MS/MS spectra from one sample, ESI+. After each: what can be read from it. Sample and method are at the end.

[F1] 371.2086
111.0478 [77]
112.0833 [85]
123.0836 [106]
133.1028 [999] "C10H13+"
135.0791 [112]
137.1007 [357]
149.1344 [175] "C11H17+"
161.1075 [78]
165.0933 [127] "C10H13O2+"
173.1367 [157]
191.1455 [835] "C13H19O+"
192.1488 [116]
209.1561 [495] "C13H21O2+"
210.1605 [244]
211.1738 [118]
228.0569 [80]
237.0785 [84]
241.1100 [85] "C12H17O5+"
281.0862 [94]
301.1371 [92]
315.1590 [85]
333.2068 [92]
337.0868 [83]
339.1801 [86] "C18H27O6+"
352.2209 [87]
353.1935 [88]
369.1888 [138]
369.2274 [398]
Result: Tentative composition C19H31O7+. RT = 172 s

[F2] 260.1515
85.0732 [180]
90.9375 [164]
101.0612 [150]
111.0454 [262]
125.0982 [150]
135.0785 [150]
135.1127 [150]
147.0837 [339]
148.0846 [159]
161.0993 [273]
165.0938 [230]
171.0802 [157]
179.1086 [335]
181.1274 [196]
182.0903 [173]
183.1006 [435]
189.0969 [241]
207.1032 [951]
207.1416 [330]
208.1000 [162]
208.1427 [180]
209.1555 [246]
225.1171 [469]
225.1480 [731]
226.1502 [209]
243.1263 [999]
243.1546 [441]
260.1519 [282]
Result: Tentative composition C12H22NO5+. RT = 162 s

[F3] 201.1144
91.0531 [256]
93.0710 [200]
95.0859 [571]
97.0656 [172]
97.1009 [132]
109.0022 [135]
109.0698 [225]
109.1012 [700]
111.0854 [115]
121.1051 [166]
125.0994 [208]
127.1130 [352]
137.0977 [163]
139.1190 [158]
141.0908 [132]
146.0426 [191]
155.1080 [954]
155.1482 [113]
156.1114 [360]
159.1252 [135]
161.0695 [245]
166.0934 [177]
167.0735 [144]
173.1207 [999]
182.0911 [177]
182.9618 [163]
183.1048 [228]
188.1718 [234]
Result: Mass differences fit H2O to 183.1048, CO to 173.1207, CH2O2 to 155.1080, C2H2O3 to 127.1130. Fragments with one fitting formula: 97.1009 C7H13+, 93.0710 C7H9+. RT = 168 s

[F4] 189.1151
83.0883 [13]
83.1008 [15]
93.0732 [12]
97.1027 [152] "C7H13+"
98.1075 [43]
99.0825 [179] "C6H11O+"
100.0875 [11]
101.0958 [16]
107.0871 [92] "C8H11+"
109.1032 [10]
111.0456 [11]
111.0812 [11]
114.9548 [12]
123.0798 [12]
125.0977 [396] "C8H13O+"
126.1006 [35]
135.0836 [54]
143.1080 [110] "C8H15O2+"
149.0925 [10]
153.0919 [50] "C9H13O2+"
154.0979 [10]
155.1149 [10]
156.1675 [14]
171.1040 [754] "C9H15O3+"
172.1075 [78]
173.0382 [11]
175.0392 [16]
189.1146 [999] "precursor"
Result: Tentatively Azelaic acid, O=C(O)CCCCCCCC(=O)O (C9H16O4, [M+H]+). Likely class: Fatty Acyls. RT = 185 s.
Ranked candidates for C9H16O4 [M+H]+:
- 69% Azelaic acid, O=C(O)CCCCCCCC(=O)O
- 31% other

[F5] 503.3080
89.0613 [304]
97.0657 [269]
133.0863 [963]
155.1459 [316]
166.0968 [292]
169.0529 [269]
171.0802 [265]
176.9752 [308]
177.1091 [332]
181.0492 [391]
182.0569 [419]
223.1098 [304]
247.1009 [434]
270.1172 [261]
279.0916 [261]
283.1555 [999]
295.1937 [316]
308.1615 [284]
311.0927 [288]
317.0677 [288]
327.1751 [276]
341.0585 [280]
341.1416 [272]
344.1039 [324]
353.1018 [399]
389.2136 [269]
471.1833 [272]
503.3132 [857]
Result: Composition C22H47O12+; not identified further. This scan alone may not settle the call. Some main peaks are unassigned, so the spectrum may be mixed. RT = 167 s

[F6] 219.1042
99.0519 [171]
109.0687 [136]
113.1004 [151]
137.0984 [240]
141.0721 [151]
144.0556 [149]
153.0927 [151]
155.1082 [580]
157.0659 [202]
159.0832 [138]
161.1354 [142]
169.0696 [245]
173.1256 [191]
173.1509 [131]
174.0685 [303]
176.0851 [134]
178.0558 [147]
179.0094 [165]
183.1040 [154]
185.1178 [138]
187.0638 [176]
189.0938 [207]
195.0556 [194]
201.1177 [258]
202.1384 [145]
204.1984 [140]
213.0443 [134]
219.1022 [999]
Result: Composition C13H15O3+; not identified further. This scan alone may not settle the call. RT = 166 s

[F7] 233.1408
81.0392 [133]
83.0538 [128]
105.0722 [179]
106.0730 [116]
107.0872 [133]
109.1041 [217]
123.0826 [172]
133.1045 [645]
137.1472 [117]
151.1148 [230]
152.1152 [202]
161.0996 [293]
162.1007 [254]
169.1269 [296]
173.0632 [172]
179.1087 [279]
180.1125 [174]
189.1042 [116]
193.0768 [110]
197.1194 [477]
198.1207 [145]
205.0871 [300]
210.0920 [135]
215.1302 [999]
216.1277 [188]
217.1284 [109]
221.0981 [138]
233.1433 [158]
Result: Tentative composition C11H21O5+. Some main peaks are unassigned, so the spectrum may be mixed. RT = 181 s

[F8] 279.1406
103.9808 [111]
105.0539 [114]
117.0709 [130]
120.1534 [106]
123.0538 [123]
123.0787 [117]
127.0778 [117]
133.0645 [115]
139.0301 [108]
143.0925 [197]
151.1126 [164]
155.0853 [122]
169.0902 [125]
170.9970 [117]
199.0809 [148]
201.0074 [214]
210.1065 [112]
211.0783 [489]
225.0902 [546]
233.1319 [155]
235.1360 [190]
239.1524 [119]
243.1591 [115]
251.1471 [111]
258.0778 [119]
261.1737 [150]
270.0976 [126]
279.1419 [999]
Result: Tentative composition C19H19O2+. This scan alone may not settle the call. RT = 163 s

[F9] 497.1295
139.0745 [82]
179.1076 [60] "C11H15O2+"
181.0149 [61] "C8H5O5+"
181.0523 [999] "C9H9O4+"
181.0775 [141]
182.0555 [84]
187.1289 [64]
191.1422 [72]
193.0747 [65]
197.0885 [63]
199.0626 [135] "C9H11O5+"
211.0790 [79] "C14H11O2+"
221.1187 [98] "C13H17O3+"
225.1165 [68] "C12H17O4+"
255.1541 [62]
257.1267 [63]
267.1629 [155]
272.1121 [65]
285.1317 [69]
303.0895 [78] "C16H15O6+"
317.1347 [74]
343.1029 [265] "C15H19O9+"
360.1591 [60]
368.1328 [65]
398.2064 [68]
423.2463 [88]
433.2450 [64]
494.2580 [80]
Result: Tentatively COc1cc(C(=O)OCC2OC(Oc3cc(C(=O)O)ccc3O)C(O)C(O)C2O)cc(OC)c1O or a related isomer (C22H24O13, [M+H]+). Likely class: Tannins. This scan alone may not settle the call. RT = 176 s

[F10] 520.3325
89.0614 [168] "C4H9O2+"
133.0885 [384] "C6H13O3+"
173.1196 [97] "C9H17O3+"
177.1152 [184] "C8H17O4+"
181.1073 [96] "C7H17O5+"
183.1109 [107]
207.1022 [114] "C12H15O3+"
219.1043 [566] "C13H15O3+"
227.1664 [106] "C13H23O3+"
241.1410 [186]
259.1597 [117]
260.1063 [101]
260.1505 [228] "C12H22NO5+"
267.1722 [142]
281.0714 [118]
281.1374 [126]
281.1731 [101]
295.1205 [105]
309.1325 [229]
309.1954 [144]
321.1388 [138]
331.1497 [109]
435.6795 [101]
459.2902 [130]
503.3096 [854] "C22H47O12+"
503.3764 [130]
504.3152 [185]
520.3347 [999] "precursor"
Result: Tentative composition C22H50NO12+. This scan alone may not settle the call. RT = 163 s

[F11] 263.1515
97.1031 [105] "C7H13+"
97.1203 [37]
107.0880 [56] "C8H11+"
108.0933 [41]
122.8793 [27]
123.0810 [32]
125.0979 [396] "C8H13O+"
135.0818 [38]
143.1054 [34]
153.0967 [44]
155.1409 [37]
168.1030 [27]
171.1034 [283] "C9H15O3+"
172.1049 [59]
187.1127 [30]
189.1139 [388] "C9H17O4+"
190.1146 [33]
209.1561 [35]
227.1295 [999] "C12H19O4+"
227.1643 [143]
228.1346 [165]
229.1322 [28]
243.1468 [31]
245.0693 [35]
245.1405 [934] "C12H21O5+"
245.1811 [57]
246.1445 [127]
252.7309 [28]
Result: Ion C12H23O6+, likely [M+H]+ of C12H22O6; structure open. RT = 180 s

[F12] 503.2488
123.1218 [62]
133.1032 [372] "C10H13+"
134.1065 [99]
135.0809 [79] "C9H11O+"
137.0971 [213] "C9H13O+"
145.0963 [73]
147.1179 [86] "C11H15+"
151.1147 [84] "C10H15O+"
165.1305 [105] "C11H17O+"
170.1219 [63]
173.1325 [128] "C13H17+"
181.0500 [195] "C9H9O4+"
191.1457 [571] "C13H19O+"
192.1469 [75]
193.1593 [88] "C13H21O+"
209.1556 [999] "C13H21O2+"
210.1566 [137]
211.1678 [71]
215.1441 [62] "C15H19O+"
227.1633 [79]
267.1607 [155] "C15H23O4+"
283.1527 [75]
287.1105 [62]
323.1223 [131]
341.1435 [135] "C13H25O10+"
347.1686 [73]
371.2097 [226] "C19H31O7+"
501.2619 [77]
Result: Ion C24H39O11+, likely [M+H]+ of C24H38O11; structure open. RT = 175 s.
Ranked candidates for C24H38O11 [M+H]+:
- 9% CC1=CC(=O)CC(C)(C)C1C=CC(C)OC1OC(CO)C(O)C(O)C1OC1OCC(O)(CO)C1O
- 8% Eriojaposide A, CC1=CC(=O)CC(C)(C)C1C=CC(C)OC1OC(COC2OCC(O)C(O)C2O)C(O)C(O)C1O
- 3% CC1=CC(=O)CC(C)(C)C1C=CC(C)OC1OC(COC2OC(CO)C(O)C2O)C(O)C(O)C1O
- 80% other

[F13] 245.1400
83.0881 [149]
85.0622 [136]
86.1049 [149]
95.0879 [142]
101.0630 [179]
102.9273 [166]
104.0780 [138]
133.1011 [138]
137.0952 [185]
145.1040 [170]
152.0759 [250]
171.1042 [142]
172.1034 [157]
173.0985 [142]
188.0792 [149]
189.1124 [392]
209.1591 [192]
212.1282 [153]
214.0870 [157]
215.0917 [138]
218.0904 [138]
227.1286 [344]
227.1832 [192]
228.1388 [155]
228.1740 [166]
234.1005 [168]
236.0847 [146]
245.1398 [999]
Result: Tentative composition C12H21O5+. This scan alone may not settle the call. Some main peaks are unassigned, so the spectrum may be mixed. RT = 174 s

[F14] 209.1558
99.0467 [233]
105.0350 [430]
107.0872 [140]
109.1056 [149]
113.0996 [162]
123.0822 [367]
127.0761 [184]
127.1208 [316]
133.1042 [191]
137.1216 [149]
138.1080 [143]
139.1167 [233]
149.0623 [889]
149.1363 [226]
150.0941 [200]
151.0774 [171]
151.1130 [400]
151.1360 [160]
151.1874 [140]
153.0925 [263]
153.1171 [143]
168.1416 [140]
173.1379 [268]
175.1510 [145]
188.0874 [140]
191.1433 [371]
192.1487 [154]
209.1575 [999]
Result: Tentative composition C13H21O2+. Some main peaks are unassigned, so the spectrum may be mixed. RT = 174 s

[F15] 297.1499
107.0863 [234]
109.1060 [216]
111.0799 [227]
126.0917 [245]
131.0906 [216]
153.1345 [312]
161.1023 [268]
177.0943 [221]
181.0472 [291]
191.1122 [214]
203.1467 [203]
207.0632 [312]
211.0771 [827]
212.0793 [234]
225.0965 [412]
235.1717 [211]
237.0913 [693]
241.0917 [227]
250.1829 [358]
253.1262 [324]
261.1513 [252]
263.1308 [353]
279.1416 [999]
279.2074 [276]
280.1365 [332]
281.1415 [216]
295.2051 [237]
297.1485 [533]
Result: Tentative composition C19H21O3+. RT = 164 s

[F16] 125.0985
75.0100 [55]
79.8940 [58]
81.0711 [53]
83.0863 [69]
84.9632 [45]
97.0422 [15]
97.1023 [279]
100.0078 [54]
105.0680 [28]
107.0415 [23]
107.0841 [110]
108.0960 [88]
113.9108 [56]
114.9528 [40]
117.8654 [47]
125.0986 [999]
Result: Fragments with one fitting formula: 97.1023 C7H13+, 83.0863 C6H11+, 81.0711 C6H9+. RT = 185 s

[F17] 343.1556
99.0468 [88]
99.0838 [55]
105.0355 [130] "C7H5O+"
124.0781 [54]
132.1024 [132]
137.0972 [88] "C9H13O+"
143.1089 [93] "C8H15O2+"
163.0774 [999] "C10H11O2+"
164.0767 [61]
168.1469 [62]
169.1253 [56] "C10H17O2+"
181.0511 [260] "C9H9O4+"
191.0698 [57]
193.0545 [56]
205.1257 [72] "C13H17O2+"
226.1458 [62]
289.1827 [62]
291.1655 [72]
307.1534 [79]
307.1790 [77]
309.1773 [80]
309.2089 [59]
323.1577 [78]
325.1663 [99]
325.2256 [71]
326.2038 [56]
327.1820 [104]
341.1931 [165]
Result: [M+H]+ of C20H22O5; probably Di(propylene glycol) dibenzoate, CC(COCC(C)OC(=O)c1ccccc1)OC(=O)c1ccccc1 or a near isomer. RT = 166 s.
Ranked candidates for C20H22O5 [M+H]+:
- 43% Di(propylene glycol) dibenzoate, CC(COCC(C)OC(=O)c1ccccc1)OC(=O)c1ccccc1
- 57% other

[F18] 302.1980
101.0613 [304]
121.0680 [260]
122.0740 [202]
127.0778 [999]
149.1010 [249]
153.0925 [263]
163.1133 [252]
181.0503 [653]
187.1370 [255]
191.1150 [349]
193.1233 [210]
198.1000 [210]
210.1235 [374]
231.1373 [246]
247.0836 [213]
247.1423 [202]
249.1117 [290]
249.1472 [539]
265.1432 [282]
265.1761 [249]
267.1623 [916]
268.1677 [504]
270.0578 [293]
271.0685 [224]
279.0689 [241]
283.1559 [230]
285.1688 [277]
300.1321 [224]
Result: Tentative composition C15H28NO5+. This scan alone may not settle the call. RT = 170 s

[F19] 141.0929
79.0558 [66] "C6H7+"
81.0716 [130] "C6H9+"
83.0845 [82] "C6H11+"
93.0692 [78] "C7H9+"
95.0472 [66]
95.0870 [232] "C7H11+"
96.0928 [36]
97.0687 [96]
98.0710 [104]
99.0459 [104] "C5H7O2+"
99.9482 [27]
100.0416 [61]
113.0975 [74] "C7H13O+"
114.1039 [70]
116.0102 [8]
123.0821 [93] "C8H11O+"
123.1218 [72]
128.9597 [92]
137.9305 [97]
141.0924 [999] "precursor"
Result: Tentative composition C8H13O2+. RT = 175 s.
Ranked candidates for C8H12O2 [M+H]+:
- 4% 2,2-dimethyl-5-oxaspiro[2.4]heptan-4-one, CC1(C)CC12CCOC2=O
- 4% 2,2,4,4-Tetramethylcyclobutanedione, CC1(C)C(=O)C(C)(C)C1=O
- 4% Vinylcyclohexene dioxide, C1CC2OC2CC1C1CO1
- 3% 3-ethyl-2-hydroxy-4-methylcyclopent-2-en-1-one, CCC1=C(O)C(=O)CC1C
- 85% other

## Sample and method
Sample origin: Homo sapiens
Mass spectrometer: maXis
Preparation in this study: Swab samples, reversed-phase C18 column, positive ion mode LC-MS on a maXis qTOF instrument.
Material: swab, nose
Method: C18 column, positive mode, maXis
Project: Surferbiome Morocco
MassIVE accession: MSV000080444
